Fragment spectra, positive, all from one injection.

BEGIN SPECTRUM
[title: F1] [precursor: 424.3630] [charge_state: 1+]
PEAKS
85.1018 4 (C6H13+), 89.0602 100, 133.0860 79, 151.0965 7 (C6H15O4+)
177.1122 11, 195.1227 6 (C8H19O5+), 239.1489 100 (C10H23O6+)
END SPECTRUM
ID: [M+NH4]+ of C22H46O6; probably Laureth-5, CCCCCCCCCCCCOCCOCCOCCOCCOCCO or a near isomer. Class: Organooxygen compounds. Observed at 637 s.
Structure candidates for C22H46O6 [M+NH4]+, most likely first: Laureth-5, CCCCCCCCCCCCOCCOCCOCCOCCOCCO 49%; CCCCCCCCCCC(C)OCCOCCOCCOCCOCCO 17%; CCCCCCCCCC(CC)OCCOCCOCCOCCOCCO 9%; CCCCCCCC(CCCC)OCCOCCOCCOCCOCCO 4%; not listed 21%

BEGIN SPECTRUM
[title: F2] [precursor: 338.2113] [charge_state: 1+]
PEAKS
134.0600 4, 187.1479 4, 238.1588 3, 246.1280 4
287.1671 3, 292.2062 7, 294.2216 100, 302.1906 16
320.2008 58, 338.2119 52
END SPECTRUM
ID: The ion is C22H28NO2+. Observed at 642 s.

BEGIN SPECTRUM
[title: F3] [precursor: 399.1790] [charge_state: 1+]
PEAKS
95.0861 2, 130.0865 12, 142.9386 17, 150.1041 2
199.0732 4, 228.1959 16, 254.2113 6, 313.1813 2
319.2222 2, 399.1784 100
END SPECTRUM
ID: By mass alone: 130.0865 C6H12NO2+, 95.0861 C7H11+. No formula scored well. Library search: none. Observed at 646 s.

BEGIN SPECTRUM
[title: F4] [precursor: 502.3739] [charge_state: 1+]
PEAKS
89.0603 100, 113.0600 24 (C6H9O2+), 121.0651 66 (C8H9O+), 133.0861 63
135.0807 21 (C9H11O+), 149.0962 24 (C10H13O+), 165.0912 47 (C10H13O2+), 291.2318 33
359.2067 36 (C18H31O7+), 485.3510 17
END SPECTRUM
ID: [M+NH4]+ of C27H48O7; a weak lead is CCCCCCCCCc1ccc(OCCOCCOCCOCCOCCOCCO)cc1 or something close to it. Class: Benzene and substituted derivatives. Observed at 643 s.
Structure candidates for C27H48O7 [M+NH4]+, most likely first: CCCCCCC(C)(C)c1ccc(OCCOCCOCCOCCOCCOCCO)cc1 21%; CCCCCCCCCc1ccc(OCCOCCOCCOCCOCCOCCO)cc1 14%; not listed 65%

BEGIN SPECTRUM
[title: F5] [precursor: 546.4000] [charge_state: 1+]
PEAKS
85.1019 18 (C6H13+), 89.0603 100, 121.0650 56 (C8H9O+), 133.0861 70
135.0802 21 (C9H11O+), 149.0964 25 (C10H13O+), 165.0911 27 (C10H13O2+), 177.1120 17
291.2327 24 (C19H31O2+), 403.2338 18 (C20H35O8+)
END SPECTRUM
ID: [M+NH4]+ of C29H52O8; a weak lead is CCCCCCCCCc1ccc(OCCOCCOCCOCCOCCOCCOCCO)cc1 or something close to it. Observed at 641 s.
Structure candidates for C29H52O8 [M+NH4]+, most likely first: CCCCCCCCCc1ccc(OCCOCCOCCOCCOCCOCCOCCO)cc1 23%; CCCCCCC(C)(C)c1ccc(OCCOCCOCCOCCOCCOCCOCCO)cc1 11%; CCCCCCCCCc1ccccc1OCCOCCOCCOCCOCCOCCOCCO 5%; CCC(C)CCC(CC)c1ccc(OCCOCCOCCOCCOCCOCCOCCO)cc1 4%; not listed 57%

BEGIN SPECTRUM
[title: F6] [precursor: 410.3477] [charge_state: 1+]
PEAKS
85.1017 18 (C6H13+), 89.0602 100, 97.1016 4, 133.0859 52
151.0964 4 (C6H15O4+), 177.1121 8, 195.1226 3, 239.1487 22 (C10H23O6+)
243.2316 4, 393.3207 19
END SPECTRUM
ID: [M+NH4]+ of C21H44O6; a weak lead is 2-[2-[2-[2-(2-undecoxyethoxy)ethoxy]ethoxy]ethoxy]ethanol, CCCCCCCCCCCOCCOCCOCCOCCOCCO or something close to it. Class: Organooxygen compounds. Observed at 637 s.
Structure candidates for C21H44O6 [M+NH4]+, most likely first: 2-[2-[2-[2-(2-undecoxyethoxy)ethoxy]ethoxy]ethoxy]ethanol, CCCCCCCCCCCOCCOCCOCCOCCOCCO 66%; CC(C)CCCCCCCCOCCOCCOCCOCCOCCO 5%; not listed 29%

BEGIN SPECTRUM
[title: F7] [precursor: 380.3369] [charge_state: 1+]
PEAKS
85.1018 4, 89.0603 71, 107.0707 6 (C4H11O3+), 133.0861 42
151.0966 8 (C6H15O4+), 177.1123 8, 195.1228 100 (C8H19O5+)
END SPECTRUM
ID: [M+NH4]+ of C20H42O5; a weak lead is 3,6,9,12-Tetraoxatetracosan-1-ol, CCCCCCCCCCCCOCCOCCOCCOCCO or something close to it. Class: Organooxygen compounds. Observed at 637 s.
Structure candidates for C20H42O5 [M+NH4]+, most likely first: 3,6,9,12-Tetraoxatetracosan-1-ol, CCCCCCCCCCCCOCCOCCOCCOCCO 69%; 2-[2-[2-(2-dodecan-2-yloxyethoxy)ethoxy]ethoxy]ethanol, CCCCCCCCCCC(C)OCCOCCOCCOCCO 9%; 2-[2-[2-(2-dodecan-3-yloxyethoxy)ethoxy]ethoxy]ethanol, CCCCCCCCCC(CC)OCCOCCOCCOCCO 6%; not listed 16%

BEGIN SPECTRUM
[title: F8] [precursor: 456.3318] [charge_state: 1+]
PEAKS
85.0290 87 (C4H5O2+), 89.0602 6, 109.1016 5 (C8H13+), 161.0959 5 (C11H13O+)
175.1118 25 (C12H15O+), 203.1066 11 (C13H15O2+), 221.1172 100 (C13H17O3+), 277.1797 12
321.2061 20, 439.3035 5
END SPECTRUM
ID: Best ion formula, uncertain: C25H46NO6+. Observed at 647 s.

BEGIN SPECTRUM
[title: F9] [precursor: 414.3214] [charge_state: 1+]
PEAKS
85.1017 19 (C6H13+), 89.0602 49, 93.0704 9 (C7H9+), 121.0650 72 (C8H9O+)
133.0860 28, 165.0911 46 (C10H13O2+), 209.1172 12 (C12H17O3+), 271.1540 100 (C14H23O5+)
291.2316 7, 397.2945 9
END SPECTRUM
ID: Ion C23H44NO5+, likely [M+NH4]+ of C23H40O5; structure open. Observed at 642 s.
Structure candidates for C23H40O5 [M+NH4]+, most likely first: CCCCCCC(C)(C)c1ccc(OCCOCCOCCOCCO)cc1 30%; not listed 70%

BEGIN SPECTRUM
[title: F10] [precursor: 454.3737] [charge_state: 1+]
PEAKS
85.1018 17 (C6H13+), 89.0603 100 (C4H9O2+), 97.1016 4, 133.0861 61 (C6H13O3+)
177.1123 16 (C8H17O4+), 195.1230 4, 239.1479 4, 243.2323 5 (C15H31O2+)
283.1751 26 (C12H27O7+), 437.3472 16
END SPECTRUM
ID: [M+NH4]+ of C23H48O7; a weak lead is CCCCCCCCCCCOCCOCCOCCOCCOCCOCCO or something close to it. Class: Organooxygen compounds. Observed at 638 s.
Structure candidates for C23H48O7 [M+NH4]+, most likely first: CCCCCCCCCCCOCCOCCOCCOCCOCCOCCO 66%; not listed 34%

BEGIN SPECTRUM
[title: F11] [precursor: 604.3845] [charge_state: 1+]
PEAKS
85.0291 4 (C4H5O2+), 87.0447 40 (C4H7O2+), 121.0650 18 (C8H9O+), 161.0962 3
163.0753 14 (C10H11O2+), 177.1275 100 (C12H17O+ (*Cc1cc(C)c(O)c(C(C)(C)C)c1)), 207.1017 55 (C12H15O3+), 219.1380 7 (C14H19O2+ (*C(=O)CCc1cc(C)c(O)c(C(C)(C)C)c1))
263.1642 56 (C16H23O3+ (*CCOC(=O)CCc1cc(C)c(O)c(C(C)(C)C)c1))
END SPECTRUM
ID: [M+NH4]+ of C34H50O8, probably Cc1cc(CCC(=O)OCCOCCOCCOC(=O)CCc2cc(C)c(O)c(C(C)(C)C)c2)cc(C(C)(C)C)c1O. Class: Benzene and substituted derivatives. Observed at 646 s.
Structure candidates for C34H50O8 [M+NH4]+, most likely first: Cc1cc(CCC(=O)OCCOCCOCCOC(=O)CCc2cc(C)c(O)c(C(C)(C)C)c2)cc(C(C)(C)C)c1O 84%; not listed 16%

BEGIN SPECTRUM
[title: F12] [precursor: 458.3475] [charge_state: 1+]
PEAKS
85.1018 23 (C6H13+), 89.0602 90, 121.0650 95 (C8H9O+), 133.0860 72
165.0910 58 (C10H13O2+), 209.1172 24 (C12H17O3+), 247.2056 23 (C17H27O+), 291.2318 22
315.1801 100, 441.3211 23 (C25H45O6+ (loss of NH3))
END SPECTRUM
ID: The ion is C25H48NO6+. Class: Benzene and substituted derivatives. Observed at 641 s.

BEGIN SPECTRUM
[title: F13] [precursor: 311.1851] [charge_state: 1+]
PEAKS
111.0444 4 (C6H7O2+), 153.0547 8 (C8H9O3+), 181.0495 5 (C9H9O4+), 191.1067 5 (C12H15O2+)
209.1173 100 (C12H17O3+), 237.1122 91 (C13H17O4+ (loss of C4H10O)), 255.1226 17 (C13H19O5+ (loss of C4H8)), 293.1745 8
311.1850 5 (precursor)
END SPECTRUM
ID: Ion C17H27O5+, likely [M+H]+ of C17H26O5; structure open. Observed at 641 s.

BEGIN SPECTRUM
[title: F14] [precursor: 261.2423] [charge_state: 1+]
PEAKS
85.1018 33 (C6H13+), 89.0603 100, 105.0704 8, 107.0707 62 (C4H11O3+)
119.0861 6, 121.1017 7 (C9H13+), 145.1016 8, 159.1168 8
173.1326 7, 243.1747 8
END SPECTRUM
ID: [M+H]+ of C15H32O3; a weak lead is 2-(2-undecoxyethoxy)ethanol, CCCCCCCCCCCOCCOCCO or something close to it. Observed at 641 s.
Structure candidates for C15H32O3 [M+H]+, most likely first: 2-(2-undecoxyethoxy)ethanol, CCCCCCCCCCCOCCOCCO 24%; not listed 76%

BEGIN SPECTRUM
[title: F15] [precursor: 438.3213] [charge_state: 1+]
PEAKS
81.0705 44 (C6H9+), 85.1018 48 (C6H13+), 89.0603 59, 95.0861 46 (C7H11+)
133.0865 50, 149.0234 46 (C8H5O3+), 283.2422 43, 343.2632 51 (C23H35O2+ (loss of C2H9NO3))
420.3102 100, 438.3257 49 (precursor)
END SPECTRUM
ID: The ion is C25H44NO5+. Observed at 647 s.

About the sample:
Source given for the study: environmental samples
Acquired on: Q Exactive
Preparation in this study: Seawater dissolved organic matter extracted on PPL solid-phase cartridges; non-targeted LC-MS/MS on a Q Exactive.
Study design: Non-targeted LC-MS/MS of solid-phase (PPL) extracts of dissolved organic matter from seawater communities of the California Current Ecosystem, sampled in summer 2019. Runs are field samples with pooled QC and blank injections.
Extract: PPL solid-phase extraction
Setting: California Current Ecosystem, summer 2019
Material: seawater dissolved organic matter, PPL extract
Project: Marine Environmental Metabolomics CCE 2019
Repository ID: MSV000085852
